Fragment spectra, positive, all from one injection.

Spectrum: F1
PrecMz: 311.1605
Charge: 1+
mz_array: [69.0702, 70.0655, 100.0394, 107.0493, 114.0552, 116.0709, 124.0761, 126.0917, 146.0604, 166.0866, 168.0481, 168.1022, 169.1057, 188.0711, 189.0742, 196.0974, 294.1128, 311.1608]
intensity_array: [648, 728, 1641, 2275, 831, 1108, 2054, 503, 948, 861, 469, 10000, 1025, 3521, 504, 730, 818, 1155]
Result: Ion C15H23N2O5+, likely [M+H]+ of C15H22N2O5; structure open. A better scan would help confirm this. Retention time: 3.0 min.

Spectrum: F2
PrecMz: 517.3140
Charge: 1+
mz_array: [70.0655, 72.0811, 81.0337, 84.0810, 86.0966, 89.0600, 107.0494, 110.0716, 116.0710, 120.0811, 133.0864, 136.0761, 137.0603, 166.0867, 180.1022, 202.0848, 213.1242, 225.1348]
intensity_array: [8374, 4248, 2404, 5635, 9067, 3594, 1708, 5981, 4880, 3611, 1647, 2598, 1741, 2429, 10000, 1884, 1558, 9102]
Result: Low-mass fragments fit 110.0716 C5H8N3+, 86.0966 C5H12N+, 70.0655 C4H8N+. Commonly read as 110.0716 (histidine immonium), 86.0966 (leucine or isoleucine immonium), 70.0655 (proline immonium), though other structures fit. No confident formula. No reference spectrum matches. Retention time: 3.0 min.

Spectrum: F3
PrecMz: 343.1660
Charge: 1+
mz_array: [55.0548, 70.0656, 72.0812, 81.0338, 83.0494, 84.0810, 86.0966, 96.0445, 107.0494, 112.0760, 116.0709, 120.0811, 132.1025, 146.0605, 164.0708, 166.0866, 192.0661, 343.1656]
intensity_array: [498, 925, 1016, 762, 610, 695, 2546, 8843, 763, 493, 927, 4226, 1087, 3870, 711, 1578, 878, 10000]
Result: Ion C19H23N2O4+, likely [M+H]+ of C19H22N2O4; structure open. Likely class: Carboxylic acids and derivatives. Retention time: 3.1 min.

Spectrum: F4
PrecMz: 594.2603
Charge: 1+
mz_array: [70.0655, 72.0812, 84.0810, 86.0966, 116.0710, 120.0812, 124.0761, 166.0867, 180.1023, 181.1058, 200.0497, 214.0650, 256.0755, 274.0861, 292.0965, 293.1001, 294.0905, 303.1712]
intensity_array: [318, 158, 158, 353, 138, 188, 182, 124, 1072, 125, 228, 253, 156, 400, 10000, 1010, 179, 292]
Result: Ranked ion formulas (unconfirmed): C35H36N3O6+ (score 0.13, explains 100%). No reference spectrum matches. Retention time: 3.1 min.

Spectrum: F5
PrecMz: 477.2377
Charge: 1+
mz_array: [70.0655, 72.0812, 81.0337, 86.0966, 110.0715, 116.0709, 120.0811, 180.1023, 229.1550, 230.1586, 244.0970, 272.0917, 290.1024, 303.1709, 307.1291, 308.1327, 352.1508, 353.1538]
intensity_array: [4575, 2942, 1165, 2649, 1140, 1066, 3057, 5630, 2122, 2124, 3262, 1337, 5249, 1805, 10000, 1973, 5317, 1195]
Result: Low-mass fragments fit 120.0811 C8H10N+, 72.0812 C4H10N+, 70.0655 C4H8N+. Commonly read as 120.0811 (phenylalanine immonium), 70.0655 (proline immonium), though other structures fit. No confident formula. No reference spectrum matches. Retention time: 3.1 min.

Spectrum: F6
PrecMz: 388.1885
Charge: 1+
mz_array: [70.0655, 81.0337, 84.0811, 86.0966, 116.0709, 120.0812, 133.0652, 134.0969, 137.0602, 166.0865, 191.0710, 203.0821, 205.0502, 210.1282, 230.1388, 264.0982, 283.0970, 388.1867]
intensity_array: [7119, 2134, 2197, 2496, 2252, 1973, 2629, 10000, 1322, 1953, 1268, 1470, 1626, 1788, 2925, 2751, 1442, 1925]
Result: Low-mass fragments fit 134.0969 C9H12N+, 86.0966 C5H12N+, 70.0655 C4H8N+. Commonly read as 86.0966 (leucine or isoleucine immonium), 70.0655 (proline immonium), though other structures fit. No confident formula. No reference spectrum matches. Retention time: 3.1 min.

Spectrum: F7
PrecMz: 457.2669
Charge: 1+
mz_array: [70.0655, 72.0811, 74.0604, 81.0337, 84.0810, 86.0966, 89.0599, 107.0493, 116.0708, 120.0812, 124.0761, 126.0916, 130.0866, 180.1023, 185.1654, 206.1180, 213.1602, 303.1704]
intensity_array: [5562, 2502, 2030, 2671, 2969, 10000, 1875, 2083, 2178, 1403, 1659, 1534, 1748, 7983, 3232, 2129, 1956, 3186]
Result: Low-mass fragments fit 86.0966 C5H12N+, 84.0810 C5H10N+, 70.0655 C4H8N+. Commonly read as 86.0966 (leucine or isoleucine immonium), 84.0810 (lysine or pipecolate immonium), 70.0655 (proline immonium), though other structures fit. No confident formula. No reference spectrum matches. Retention time: 3.1 min.

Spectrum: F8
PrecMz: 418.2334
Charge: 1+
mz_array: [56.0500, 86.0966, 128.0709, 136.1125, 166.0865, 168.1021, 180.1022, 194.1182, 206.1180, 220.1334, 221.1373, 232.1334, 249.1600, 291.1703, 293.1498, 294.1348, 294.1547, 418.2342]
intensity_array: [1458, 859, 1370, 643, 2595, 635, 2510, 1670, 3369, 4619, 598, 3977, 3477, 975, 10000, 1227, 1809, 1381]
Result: Ion formula probably C22H32N3O5+. Retention time: 3.1 min.

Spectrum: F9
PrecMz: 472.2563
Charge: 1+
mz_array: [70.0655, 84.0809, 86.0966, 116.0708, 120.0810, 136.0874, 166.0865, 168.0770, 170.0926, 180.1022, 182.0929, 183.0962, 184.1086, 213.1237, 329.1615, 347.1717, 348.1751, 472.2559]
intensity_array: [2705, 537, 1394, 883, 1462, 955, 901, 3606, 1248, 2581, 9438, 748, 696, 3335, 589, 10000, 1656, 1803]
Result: Low-mass fragments fit 168.0770 C7H10N3O2+, 120.0810 C8H10N+, 70.0655 C4H8N+. Commonly read as 70.0655 (proline immonium), though other structures fit. Ranked ion formulas (unconfirmed): C24H34N5O5+ (score 0.15, explains 95%). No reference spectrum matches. Retention time: 3.1 min.

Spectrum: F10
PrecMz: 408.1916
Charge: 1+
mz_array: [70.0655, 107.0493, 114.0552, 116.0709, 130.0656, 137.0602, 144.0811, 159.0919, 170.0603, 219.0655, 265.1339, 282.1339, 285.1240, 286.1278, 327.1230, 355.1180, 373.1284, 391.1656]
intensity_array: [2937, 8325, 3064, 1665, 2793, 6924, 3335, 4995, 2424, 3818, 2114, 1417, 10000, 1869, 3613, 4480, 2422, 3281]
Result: Losses from the precursor: NH3 to 391.1656. Ion formula probably C23H26N3O4+. Retention time: 3.2 min.

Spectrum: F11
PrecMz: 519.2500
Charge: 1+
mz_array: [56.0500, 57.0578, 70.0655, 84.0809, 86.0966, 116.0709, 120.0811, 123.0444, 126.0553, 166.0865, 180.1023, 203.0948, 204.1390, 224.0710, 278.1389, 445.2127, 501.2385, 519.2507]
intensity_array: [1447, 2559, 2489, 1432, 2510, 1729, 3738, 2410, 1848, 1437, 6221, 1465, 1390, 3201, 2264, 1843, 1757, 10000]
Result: Losses from the precursor: H2O to 501.2385. Ion formula probably C30H35N2O6+. Retention time: 3.2 min.
Chance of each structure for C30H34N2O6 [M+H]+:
- O=C(COc1ccccc1)NC(Cc1ccccc1)C(O)C(O)C1CCCN1C(=O)COc1ccccc1: 10%
- not listed: 90%

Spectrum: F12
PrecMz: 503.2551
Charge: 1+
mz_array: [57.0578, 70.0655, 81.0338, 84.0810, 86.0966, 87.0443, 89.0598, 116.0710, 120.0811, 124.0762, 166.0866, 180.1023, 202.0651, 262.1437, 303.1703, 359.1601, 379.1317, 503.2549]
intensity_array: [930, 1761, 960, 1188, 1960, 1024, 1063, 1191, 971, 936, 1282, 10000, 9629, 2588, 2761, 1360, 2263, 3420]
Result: Low-mass fragments fit 116.0710 C5H10NO2+, 86.0966 C5H12N+, 70.0655 C4H8N+. Commonly read as 86.0966 (leucine or isoleucine immonium), 70.0655 (proline immonium), though other structures fit. No confident formula. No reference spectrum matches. Retention time: 3.2 min.

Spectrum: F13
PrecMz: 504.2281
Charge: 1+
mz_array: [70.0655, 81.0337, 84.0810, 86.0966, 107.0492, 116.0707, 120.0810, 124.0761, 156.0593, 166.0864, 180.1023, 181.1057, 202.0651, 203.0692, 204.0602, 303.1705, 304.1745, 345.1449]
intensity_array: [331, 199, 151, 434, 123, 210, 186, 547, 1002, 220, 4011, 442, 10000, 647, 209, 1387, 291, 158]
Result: Low-mass fragments fit 124.0761 C7H10NO+. No confident formula. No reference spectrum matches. Retention time: 3.3 min.

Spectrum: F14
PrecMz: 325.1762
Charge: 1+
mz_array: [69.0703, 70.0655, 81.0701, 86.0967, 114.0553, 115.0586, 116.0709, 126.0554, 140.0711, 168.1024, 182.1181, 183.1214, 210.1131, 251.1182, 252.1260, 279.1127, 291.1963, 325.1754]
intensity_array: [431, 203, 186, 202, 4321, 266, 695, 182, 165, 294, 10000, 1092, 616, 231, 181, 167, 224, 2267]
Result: Ion formula probably C16H25N2O5+. This spectrum alone may not be enough to confirm it. Retention time: 3.3 min.

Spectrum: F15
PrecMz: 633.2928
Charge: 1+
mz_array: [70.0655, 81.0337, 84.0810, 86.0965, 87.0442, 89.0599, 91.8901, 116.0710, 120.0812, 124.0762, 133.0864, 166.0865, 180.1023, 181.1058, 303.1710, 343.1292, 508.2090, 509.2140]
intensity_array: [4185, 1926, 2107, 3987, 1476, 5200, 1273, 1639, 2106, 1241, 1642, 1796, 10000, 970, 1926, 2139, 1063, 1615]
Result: Ion C34H41N4O8+, likely [M+H]+ of C34H40N4O8; structure open. Likely class: Tetrapyrroles and derivatives. A better scan would help confirm this. Retention time: 3.3 min.

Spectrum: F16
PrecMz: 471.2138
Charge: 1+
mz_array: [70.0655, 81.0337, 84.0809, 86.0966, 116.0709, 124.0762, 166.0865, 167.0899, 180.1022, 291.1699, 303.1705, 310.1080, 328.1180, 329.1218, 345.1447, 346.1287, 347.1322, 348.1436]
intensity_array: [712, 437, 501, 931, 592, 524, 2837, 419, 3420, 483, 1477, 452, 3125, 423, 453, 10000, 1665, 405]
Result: Low-mass fragments fit 116.0709 C5H10NO2+, 86.0966 C5H12N+, 70.0655 C4H8N+. Ranked ion formulas (unconfirmed): C25H31N2O7+ (score 0.13, explains 88%). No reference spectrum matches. Retention time: 3.3 min.

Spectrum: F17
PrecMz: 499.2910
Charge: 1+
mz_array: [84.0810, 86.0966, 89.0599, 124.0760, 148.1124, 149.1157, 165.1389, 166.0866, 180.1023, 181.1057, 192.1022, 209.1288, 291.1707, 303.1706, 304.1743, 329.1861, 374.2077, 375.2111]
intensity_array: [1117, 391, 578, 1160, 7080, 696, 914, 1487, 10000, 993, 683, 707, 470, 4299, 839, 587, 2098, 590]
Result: Low-mass fragments fit 148.1124 C10H14N+, 124.0760 C7H10NO+, 84.0810 C5H10N+. No confident formula. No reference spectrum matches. Retention time: 3.3 min.

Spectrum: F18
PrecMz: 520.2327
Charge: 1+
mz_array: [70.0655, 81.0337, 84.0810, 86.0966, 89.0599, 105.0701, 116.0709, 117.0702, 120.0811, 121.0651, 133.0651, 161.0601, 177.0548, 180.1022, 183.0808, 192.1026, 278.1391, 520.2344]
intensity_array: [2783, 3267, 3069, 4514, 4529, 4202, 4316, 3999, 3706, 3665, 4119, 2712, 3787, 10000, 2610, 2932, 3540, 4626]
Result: Low-mass fragments fit 116.0709 C5H10NO2+, 89.0599 C4H9O2+, 86.0966 C5H12N+. Commonly read as 89.0599 (polyethylene glycol unit), 86.0966 (leucine or isoleucine immonium), though other structures fit. Ranked ion formulas (unconfirmed): C30H34NO7+ (score 0.59, explains 100%). Top candidate: [M+H]+ of C30H33NO7. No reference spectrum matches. Retention time: 3.3 min.

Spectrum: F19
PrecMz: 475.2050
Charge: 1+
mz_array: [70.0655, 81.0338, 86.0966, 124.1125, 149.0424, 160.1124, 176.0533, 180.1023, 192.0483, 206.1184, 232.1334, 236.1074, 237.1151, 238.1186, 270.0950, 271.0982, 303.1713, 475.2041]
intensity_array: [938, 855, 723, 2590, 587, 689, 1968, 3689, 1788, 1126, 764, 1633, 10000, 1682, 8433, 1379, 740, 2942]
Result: Low-mass fragments fit 124.1125 C8H14N+, 81.0338 C5H5O+, 70.0655 C4H8N+. No confident formula. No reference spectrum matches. Retention time: 3.4 min.

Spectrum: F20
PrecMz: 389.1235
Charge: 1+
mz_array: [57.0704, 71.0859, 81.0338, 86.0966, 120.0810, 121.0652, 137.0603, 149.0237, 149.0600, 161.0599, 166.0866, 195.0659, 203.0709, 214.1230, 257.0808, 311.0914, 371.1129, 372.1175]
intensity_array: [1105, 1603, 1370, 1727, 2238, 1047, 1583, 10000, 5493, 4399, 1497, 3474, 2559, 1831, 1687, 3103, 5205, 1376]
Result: Losses from the precursor: H2O to 371.1129, C5H8O4 to 257.0808. Low-mass fragments fit 120.0810 C8H10N+, 86.0966 C5H12N+, 71.0859 C5H11+. Commonly read as 120.0810 (phenylalanine immonium), 86.0966 (leucine or isoleucine immonium), though other structures fit. No confident formula. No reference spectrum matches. Retention time: 3.4 min.

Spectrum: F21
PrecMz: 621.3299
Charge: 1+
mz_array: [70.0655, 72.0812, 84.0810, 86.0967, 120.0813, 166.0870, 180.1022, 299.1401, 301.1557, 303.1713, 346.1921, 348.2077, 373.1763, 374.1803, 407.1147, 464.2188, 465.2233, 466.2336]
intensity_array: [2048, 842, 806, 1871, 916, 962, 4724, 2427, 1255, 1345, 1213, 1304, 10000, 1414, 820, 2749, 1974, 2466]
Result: Ion C34H45N4O7+, likely [M+H]+ of C34H44N4O7; structure open. A better scan would help confirm this. Retention time: 3.4 min.

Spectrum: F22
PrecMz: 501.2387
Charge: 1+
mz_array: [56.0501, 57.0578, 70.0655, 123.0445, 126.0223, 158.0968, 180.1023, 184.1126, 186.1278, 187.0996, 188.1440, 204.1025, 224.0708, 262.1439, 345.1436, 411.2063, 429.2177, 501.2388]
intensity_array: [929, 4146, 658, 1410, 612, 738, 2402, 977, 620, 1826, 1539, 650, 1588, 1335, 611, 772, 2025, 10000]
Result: Low-mass fragments fit 158.0968 C11H12N+, 123.0445 C7H7O2+, 56.0501 C3H6N+. Ranked ion formulas (unconfirmed): C30H33N2O5+ (score 0.48, explains 93%). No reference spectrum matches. Retention time: 3.5 min.

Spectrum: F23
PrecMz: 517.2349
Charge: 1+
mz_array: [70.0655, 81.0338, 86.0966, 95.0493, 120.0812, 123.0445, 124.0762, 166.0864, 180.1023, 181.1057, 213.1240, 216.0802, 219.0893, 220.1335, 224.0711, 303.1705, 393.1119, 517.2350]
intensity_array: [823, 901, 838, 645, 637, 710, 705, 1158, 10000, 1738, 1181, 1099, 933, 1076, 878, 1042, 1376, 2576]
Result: Low-mass fragments fit 86.0966 C5H12N+, 81.0338 C5H5O+, 70.0655 C4H8N+. Ranked ion formulas (unconfirmed): C25H38N2NaO6S+ (score 0.13, explains 100%). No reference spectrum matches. Retention time: 3.5 min.

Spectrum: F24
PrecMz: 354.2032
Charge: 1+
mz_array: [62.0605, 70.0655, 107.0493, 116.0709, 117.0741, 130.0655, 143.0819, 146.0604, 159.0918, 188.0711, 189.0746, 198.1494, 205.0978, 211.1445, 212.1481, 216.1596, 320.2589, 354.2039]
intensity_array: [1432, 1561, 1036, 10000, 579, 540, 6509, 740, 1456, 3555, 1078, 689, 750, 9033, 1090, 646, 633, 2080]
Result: Ion formula probably C17H28N3O5+. This spectrum alone may not be enough to confirm it. Retention time: 3.5 min.

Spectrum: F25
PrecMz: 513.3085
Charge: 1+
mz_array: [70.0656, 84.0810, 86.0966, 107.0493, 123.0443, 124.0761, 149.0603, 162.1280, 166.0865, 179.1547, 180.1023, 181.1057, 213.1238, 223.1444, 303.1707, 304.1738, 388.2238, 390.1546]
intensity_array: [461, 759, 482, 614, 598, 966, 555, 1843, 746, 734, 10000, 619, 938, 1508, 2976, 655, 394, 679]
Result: Low-mass fragments fit 162.1280 C11H16N+, 124.0761 C7H10NO+, 84.0810 C5H10N+. No confident formula. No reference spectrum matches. Retention time: 3.5 min.

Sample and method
Organism: Homo sapiens
Mass spectrometer: Q Exactive
Preparation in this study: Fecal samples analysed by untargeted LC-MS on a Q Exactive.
Clinical group: inflammatory bowel disease
Material: feces
Data set: IBD Stool Samples Metabolomics
Keywords: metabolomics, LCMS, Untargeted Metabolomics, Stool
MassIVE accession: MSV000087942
